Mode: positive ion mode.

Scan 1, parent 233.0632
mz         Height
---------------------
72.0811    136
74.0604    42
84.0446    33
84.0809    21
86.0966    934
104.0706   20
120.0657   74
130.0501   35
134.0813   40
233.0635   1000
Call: Not annotated. Retention 75 s.

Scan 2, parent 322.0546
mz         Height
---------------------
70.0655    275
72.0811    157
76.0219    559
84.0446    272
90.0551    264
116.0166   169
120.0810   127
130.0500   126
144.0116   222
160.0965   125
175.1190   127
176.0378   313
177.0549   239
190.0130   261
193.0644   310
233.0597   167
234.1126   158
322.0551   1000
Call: Tentative composition C10H13KN5O5+. This ion alone may not settle the call. Retention 76 s.

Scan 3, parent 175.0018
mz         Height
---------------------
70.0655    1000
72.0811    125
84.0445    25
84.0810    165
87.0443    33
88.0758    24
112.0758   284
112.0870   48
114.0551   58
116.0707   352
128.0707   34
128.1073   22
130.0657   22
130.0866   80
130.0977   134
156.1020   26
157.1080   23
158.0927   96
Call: Unassigned. Retention 76 s.

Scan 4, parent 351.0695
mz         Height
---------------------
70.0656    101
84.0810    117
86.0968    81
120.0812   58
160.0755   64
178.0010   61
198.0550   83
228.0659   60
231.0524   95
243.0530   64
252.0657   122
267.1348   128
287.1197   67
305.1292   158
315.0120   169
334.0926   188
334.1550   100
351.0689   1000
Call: Low-mass fragments fit 120.0812 C8H10N+, 86.0968 C5H12N+, 84.0810 C5H10N+, 70.0656 C4H8N+. Retention 76 s.

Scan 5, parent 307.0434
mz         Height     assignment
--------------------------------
70.0656    141        C4H8N+
72.0811    28
84.0445    244        C4H6NO+
84.0809    23
85.0286    22
86.0967    22
130.0500   177        C5H8NO3+
140.0167   26
173.0300   23
174.0385   22
175.0019   788        C5H4KN4O+
231.0430   26
234.9901   30
235.0235   24
243.0436   73
277.0774   31
288.1061   24
307.0439   1000       precursor
Call: [M+K]+ of C10H12N4O5; best candidate, uncertain: Inosine, O=c1nc[nH]c2c1ncn2C1OC(CO)C(O)C1O. This ion alone may not settle the call. Retention 77 s.

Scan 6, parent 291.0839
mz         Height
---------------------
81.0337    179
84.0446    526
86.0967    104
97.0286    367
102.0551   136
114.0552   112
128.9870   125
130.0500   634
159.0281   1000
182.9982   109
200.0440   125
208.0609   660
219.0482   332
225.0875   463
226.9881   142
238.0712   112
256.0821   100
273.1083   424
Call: Low-mass fragments fit 130.0500 C5H8NO3+, 114.0552 C5H8NO2+, 102.0551 C4H8NO2+, 97.0286 C5H5O2+, 86.0967 C5H12N+, 84.0446 C4H6NO+, 81.0337 C5H5O+. Retention 77 s.

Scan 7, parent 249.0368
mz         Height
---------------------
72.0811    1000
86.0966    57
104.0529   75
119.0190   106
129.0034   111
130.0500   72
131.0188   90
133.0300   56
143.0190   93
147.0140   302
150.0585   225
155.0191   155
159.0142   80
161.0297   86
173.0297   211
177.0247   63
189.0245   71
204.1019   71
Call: Tentative composition C10H10NaO6+. This ion alone may not settle the call. Much of the strong signal is not assigned to this ion. Retention 77 s.

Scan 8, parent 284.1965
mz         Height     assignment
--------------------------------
70.0655    37
81.0450    453        C4H5N2+
95.0605    138        C5H7N2+
99.0555    28
107.0605   312        C6H7N2+
110.0714   24
124.0397   27
124.0871   383        C6H10N3+
125.0711   383        C6H9N2O+
142.0977   300        C6H12N3O+
152.0569   1000
153.0410   56
248.1758   195        C14H22N3O+
266.1863   969        C14H24N3O2+
284.1968   654        precursor
Call: Ion C14H26N3O3+, likely [M+H]+ of C14H25N3O3; structure open. This scan alone may not settle the call. Retention 78 s.

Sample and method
Organism: Solanum lycopersicum
MS platform: Q Exactive
This injection: method: Scherzo column, positive ESI, Q Exactive; extract: methanol-water (1:1); material: Placenta
Project: Tomato Endophyte Positive Mode
Keywords: Tomato, Endophyte
